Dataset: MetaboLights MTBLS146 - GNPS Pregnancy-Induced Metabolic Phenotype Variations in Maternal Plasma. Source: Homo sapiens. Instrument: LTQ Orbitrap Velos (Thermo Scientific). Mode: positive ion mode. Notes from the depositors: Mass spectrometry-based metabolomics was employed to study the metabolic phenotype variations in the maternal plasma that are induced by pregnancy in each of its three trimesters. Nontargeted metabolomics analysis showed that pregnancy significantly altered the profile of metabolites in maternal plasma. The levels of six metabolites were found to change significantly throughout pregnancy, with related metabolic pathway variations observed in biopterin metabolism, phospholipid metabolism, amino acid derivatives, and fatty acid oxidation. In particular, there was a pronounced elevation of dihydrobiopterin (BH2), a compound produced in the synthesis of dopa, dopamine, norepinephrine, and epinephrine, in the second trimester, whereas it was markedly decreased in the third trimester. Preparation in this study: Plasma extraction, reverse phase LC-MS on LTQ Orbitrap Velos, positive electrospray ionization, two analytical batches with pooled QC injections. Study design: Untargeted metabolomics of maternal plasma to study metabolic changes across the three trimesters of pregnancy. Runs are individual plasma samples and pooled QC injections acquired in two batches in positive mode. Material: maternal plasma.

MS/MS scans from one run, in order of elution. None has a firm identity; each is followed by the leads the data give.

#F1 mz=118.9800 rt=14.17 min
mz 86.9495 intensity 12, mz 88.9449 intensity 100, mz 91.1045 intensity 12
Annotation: Likely inorganic or metal-containing ion.

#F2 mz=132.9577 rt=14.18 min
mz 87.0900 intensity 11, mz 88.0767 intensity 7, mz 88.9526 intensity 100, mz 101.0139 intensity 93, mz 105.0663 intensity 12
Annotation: Likely inorganic or metal-containing ion. This scan alone may not settle the call.

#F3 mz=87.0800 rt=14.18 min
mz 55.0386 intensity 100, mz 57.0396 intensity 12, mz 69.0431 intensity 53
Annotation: Ion formula probably C5H11O+. This scan alone may not settle the call. Some main peaks are unassigned, so the spectrum may be mixed.
